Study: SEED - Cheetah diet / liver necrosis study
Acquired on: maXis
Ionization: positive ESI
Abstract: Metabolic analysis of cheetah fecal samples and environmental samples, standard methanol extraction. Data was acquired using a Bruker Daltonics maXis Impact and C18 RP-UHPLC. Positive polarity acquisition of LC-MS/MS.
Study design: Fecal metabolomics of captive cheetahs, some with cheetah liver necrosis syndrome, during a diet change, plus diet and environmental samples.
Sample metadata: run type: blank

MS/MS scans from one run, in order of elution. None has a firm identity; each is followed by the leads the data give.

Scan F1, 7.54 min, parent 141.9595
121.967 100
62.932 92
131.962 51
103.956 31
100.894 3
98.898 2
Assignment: Reads as inorganic or metal-containing ion.

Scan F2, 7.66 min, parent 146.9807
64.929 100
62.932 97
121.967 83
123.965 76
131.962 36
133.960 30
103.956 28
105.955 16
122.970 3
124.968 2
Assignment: Reads as inorganic or metal-containing ion.

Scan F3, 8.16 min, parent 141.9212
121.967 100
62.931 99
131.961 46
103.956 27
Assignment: Reads as inorganic or metal-containing ion.

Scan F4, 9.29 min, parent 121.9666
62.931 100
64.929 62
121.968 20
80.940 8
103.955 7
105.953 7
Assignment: Reads as inorganic or metal-containing ion.

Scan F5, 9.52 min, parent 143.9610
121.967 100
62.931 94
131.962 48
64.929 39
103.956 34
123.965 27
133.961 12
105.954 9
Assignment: Reads as inorganic or metal-containing ion.

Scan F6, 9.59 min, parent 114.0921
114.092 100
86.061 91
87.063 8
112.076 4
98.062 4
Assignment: [M+H]+ of C6H11NO; a weak lead is 1-Ethyl-2-pyrrolidinone, CCN1CCCC1=O or something close to it.
Annotated peaks: 86.061 C4H8NO+ (C2H4 lost); 114.092 C6H12NO+ (precursor)
Ranked candidates for C6H11NO [M+H]+: 32% 1-Ethyl-2-pyrrolidinone, CCN1CCCC1=O; 68% not listed

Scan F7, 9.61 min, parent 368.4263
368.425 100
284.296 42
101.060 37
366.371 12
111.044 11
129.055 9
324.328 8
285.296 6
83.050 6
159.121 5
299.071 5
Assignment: No confident match or formula.

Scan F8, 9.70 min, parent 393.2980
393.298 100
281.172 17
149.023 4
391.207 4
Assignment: [M+Na]+ of C22H42O4; probably Di(2-ethylhexyl) adipate, CCCCC(CC)COC(=O)CCCCC(=O)OCC(CC)CCCC or a near isomer.
Annotated peaks: 281.172 C14H26NaO4+; 393.298 C22H42NaO4+ (precursor)
Ranked candidates for C22H42O4 [M+Na]+: 29% Di(2-ethylhexyl) adipate, CCCCC(CC)COC(=O)CCCCC(=O)OCC(CC)CCCC; 14% Dioctyl adipate, CCCCCCCCOC(=O)CCCCC(=O)OCCCCCCCC; 4% bis(6-methylheptyl) hexanedioate, CC(C)CCCCCOC(=O)CCCCC(=O)OCCCCCC(C)C; 53% not listed
